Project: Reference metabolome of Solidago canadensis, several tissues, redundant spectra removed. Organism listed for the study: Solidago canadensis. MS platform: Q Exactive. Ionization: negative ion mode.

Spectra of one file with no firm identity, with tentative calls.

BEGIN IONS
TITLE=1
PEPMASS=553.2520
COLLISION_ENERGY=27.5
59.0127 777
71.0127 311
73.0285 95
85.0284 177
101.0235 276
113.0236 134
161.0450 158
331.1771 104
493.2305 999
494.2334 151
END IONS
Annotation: Neutral losses: C2H4O2 to 493.2305. Ranked ion formulas (unconfirmed): C25H37N4O10-, score 0.11.

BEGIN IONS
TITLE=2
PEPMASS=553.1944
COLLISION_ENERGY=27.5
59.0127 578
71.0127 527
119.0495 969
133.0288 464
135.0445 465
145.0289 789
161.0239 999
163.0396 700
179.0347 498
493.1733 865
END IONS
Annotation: Neutral losses: C2H4O2 to 493.1733. Ranked ion formulas (unconfirmed): C27H29N4O9-, score 0.11.

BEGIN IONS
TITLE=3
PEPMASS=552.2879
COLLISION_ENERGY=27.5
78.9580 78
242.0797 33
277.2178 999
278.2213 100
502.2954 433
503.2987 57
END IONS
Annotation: Tentatively the lipid LPC 18:3 (C26H48NO7P, [M+Cl]-).

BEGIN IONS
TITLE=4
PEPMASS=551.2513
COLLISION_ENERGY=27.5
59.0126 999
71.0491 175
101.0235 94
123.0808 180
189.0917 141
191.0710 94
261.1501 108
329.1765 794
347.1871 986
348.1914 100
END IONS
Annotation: Ion C28H39O11-, likely [M-H]- of C28H40O11; structure open.

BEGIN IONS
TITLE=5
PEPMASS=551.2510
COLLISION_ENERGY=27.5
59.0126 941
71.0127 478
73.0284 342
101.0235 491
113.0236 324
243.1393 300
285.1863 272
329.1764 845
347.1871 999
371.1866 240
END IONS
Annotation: Ion C28H39O11-, likely [M-H]- of C28H40O11; structure open.

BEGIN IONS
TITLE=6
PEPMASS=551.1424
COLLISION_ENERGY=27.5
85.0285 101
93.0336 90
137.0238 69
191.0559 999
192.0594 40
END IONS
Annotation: Ranked ion formulas (unconfirmed): C26H23N4O10-, score 0.11.

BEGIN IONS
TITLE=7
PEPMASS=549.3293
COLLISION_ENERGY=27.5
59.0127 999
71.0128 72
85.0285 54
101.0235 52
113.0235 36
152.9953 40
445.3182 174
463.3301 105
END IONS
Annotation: Neutral losses: C3H2O3 to 463.3301. Ranked ion formulas (unconfirmed): C28H45N4O7-, score 0.11.

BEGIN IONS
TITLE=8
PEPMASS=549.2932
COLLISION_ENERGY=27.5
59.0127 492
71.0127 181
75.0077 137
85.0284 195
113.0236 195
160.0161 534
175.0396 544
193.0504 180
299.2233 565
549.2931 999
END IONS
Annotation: Ranked ion formulas (unconfirmed): C27H41N4O8-, score 0.30.

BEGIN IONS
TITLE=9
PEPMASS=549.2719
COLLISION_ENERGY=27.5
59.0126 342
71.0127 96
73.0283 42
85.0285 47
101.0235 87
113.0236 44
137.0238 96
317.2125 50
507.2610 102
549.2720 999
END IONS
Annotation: Neutral losses: C2H2O to 507.2610. Tentative composition C29H41O10-.

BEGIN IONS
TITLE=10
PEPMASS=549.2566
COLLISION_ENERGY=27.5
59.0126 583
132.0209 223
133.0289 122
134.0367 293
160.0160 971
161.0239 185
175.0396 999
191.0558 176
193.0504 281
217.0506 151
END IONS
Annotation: Ranked ion formulas (unconfirmed): C26H37N4O9-, score 0.14.

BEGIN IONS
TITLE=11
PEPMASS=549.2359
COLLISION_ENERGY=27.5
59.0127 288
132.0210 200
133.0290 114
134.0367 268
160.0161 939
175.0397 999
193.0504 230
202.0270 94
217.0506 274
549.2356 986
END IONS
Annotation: Ranked ion formulas (unconfirmed): C29H33N4O7-, score 0.13.

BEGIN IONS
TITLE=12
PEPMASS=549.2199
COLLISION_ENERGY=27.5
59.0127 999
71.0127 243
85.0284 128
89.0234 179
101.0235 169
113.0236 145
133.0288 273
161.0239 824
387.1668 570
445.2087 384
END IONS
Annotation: Neutral losses: C6H10O5 to 387.1668.

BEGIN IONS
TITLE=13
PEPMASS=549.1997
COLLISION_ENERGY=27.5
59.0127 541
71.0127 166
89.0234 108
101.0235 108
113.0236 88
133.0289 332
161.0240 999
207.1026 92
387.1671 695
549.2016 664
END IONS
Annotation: Ranked ion formulas (unconfirmed): C28H29N4O8-, score 0.10.

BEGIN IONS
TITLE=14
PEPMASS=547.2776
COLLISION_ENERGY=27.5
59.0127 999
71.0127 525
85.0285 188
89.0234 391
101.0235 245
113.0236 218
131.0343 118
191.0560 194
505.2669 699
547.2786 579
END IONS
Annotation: Neutral losses: C2H2O to 505.2669. Ranked ion formulas (unconfirmed): C27H39N4O8-, score 0.10.

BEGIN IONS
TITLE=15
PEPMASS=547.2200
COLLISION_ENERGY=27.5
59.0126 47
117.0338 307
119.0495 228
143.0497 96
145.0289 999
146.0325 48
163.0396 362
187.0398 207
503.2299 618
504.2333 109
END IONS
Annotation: Neutral losses: CO2 to 503.2299. Ranked ion formulas (unconfirmed): C29H31N4O7-, score 0.15.

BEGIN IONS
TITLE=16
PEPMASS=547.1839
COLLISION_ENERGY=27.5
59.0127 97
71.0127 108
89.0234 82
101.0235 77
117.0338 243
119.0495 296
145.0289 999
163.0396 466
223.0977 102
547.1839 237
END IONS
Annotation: Ranked ion formulas (unconfirmed): C28H27N4O8-, score 0.12.

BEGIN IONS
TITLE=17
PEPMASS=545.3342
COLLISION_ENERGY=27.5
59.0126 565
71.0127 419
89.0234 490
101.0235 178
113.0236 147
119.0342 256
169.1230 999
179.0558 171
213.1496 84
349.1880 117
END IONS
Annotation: Ranked ion formulas (unconfirmed): C29H45N4O6-, score 0.17.

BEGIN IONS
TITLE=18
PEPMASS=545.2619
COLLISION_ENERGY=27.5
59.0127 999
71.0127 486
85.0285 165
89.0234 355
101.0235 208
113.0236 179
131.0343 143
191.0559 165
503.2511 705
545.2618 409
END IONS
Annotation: Neutral losses: C2H2O to 503.2511. Ranked ion formulas (unconfirmed): C27H37N4O8-, score 0.10.

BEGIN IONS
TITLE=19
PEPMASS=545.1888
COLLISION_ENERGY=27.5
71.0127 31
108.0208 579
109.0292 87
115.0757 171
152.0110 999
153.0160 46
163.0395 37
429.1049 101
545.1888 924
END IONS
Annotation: By mass alone: 108.0208 C4H2N3O-. Ranked ion formulas (unconfirmed): C25H29N4O10-, score 0.13.

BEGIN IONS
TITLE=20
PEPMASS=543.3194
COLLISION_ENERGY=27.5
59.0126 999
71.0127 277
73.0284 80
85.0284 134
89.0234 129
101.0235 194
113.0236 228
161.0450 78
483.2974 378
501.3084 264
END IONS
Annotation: Ranked ion formulas (unconfirmed): C29H43N4O6-, score 0.14.

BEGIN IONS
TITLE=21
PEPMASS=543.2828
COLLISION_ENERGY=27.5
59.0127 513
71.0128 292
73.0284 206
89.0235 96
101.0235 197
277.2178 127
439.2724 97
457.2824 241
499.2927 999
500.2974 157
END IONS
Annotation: Neutral losses: CO2 to 499.2927, C3H2O3 to 457.2824. Ranked ion formulas (unconfirmed): C28H39N4O7-, score 0.15.

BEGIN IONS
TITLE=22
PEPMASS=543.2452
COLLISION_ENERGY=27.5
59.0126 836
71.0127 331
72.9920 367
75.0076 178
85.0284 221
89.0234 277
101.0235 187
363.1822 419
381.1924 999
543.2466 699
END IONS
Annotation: Neutral losses: C6H10O5 to 381.1924, C6H12O6 to 363.1822.

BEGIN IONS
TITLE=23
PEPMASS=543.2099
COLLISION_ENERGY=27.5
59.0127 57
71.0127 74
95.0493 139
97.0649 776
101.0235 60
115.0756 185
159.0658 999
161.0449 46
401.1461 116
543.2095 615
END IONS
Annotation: Ranked ion formulas (unconfirmed): C26H31N4O9-, score 0.10.

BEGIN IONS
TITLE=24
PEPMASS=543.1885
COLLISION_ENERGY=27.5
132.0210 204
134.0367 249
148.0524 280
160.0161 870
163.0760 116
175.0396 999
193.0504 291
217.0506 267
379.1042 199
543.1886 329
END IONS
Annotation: Tentative composition C28H31O11-.

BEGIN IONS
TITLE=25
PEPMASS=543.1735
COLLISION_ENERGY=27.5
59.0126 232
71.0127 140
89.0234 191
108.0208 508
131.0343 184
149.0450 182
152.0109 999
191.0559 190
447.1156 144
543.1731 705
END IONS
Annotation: By mass alone: 108.0208 C4H2N3O-. Ranked ion formulas (unconfirmed): C25H27N4O10-, score 0.17.

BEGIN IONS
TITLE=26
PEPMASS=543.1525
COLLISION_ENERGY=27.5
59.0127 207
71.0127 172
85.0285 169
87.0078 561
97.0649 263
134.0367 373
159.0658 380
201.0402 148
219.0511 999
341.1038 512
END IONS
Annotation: Ranked ion formulas (unconfirmed): C28H23N4O8-, score 0.12.

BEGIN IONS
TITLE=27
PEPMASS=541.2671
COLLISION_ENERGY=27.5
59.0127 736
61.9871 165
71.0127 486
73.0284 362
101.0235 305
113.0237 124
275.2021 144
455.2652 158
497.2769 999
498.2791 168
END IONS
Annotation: Neutral losses: CO2 to 497.2769. Ranked ion formulas (unconfirmed): C28H37N4O7-, score 0.12.

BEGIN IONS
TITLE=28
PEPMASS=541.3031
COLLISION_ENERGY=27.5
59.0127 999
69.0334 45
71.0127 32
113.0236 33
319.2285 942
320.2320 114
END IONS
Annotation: Ranked ion formulas (unconfirmed): C29H41N4O6-, score 0.21.

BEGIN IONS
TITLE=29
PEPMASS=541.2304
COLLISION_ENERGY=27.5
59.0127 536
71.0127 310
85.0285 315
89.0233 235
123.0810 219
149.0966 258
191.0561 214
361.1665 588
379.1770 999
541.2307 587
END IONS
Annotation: Neutral losses: C6H10O5 to 379.1770, C6H12O6 to 361.1665. Ranked ion formulas (unconfirmed): C27H33N4O8-, score 0.08.

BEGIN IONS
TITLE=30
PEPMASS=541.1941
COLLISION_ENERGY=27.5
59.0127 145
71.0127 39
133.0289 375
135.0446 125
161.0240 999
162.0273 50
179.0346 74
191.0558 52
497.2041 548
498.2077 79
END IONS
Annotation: Neutral losses: CO2 to 497.2041. Tentative composition C25H33O13-.

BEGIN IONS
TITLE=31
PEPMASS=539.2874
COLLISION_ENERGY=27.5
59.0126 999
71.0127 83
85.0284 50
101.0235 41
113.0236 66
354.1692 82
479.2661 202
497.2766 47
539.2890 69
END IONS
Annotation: Neutral losses: C2H4O2 to 479.2661. Ranked ion formulas (unconfirmed): C29H39N4O6-, score 0.19.

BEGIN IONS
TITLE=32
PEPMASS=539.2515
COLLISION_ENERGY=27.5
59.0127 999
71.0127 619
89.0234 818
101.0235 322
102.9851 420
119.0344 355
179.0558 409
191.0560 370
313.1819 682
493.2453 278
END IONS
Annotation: Ranked ion formulas (unconfirmed): C28H35N4O7-, score 0.37.

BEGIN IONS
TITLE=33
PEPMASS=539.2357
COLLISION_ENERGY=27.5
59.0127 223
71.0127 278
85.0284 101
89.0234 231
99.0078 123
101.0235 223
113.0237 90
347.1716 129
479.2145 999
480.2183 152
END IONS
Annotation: Neutral losses: C2H4O2 to 479.2145. Ranked ion formulas (unconfirmed): C24H35N4O10-, score 0.32.

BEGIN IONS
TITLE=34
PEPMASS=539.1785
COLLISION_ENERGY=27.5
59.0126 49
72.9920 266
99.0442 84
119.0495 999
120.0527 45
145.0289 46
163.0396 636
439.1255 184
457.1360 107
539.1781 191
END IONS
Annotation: Ranked ion formulas (unconfirmed): C26H27N4O9-, score 0.11.
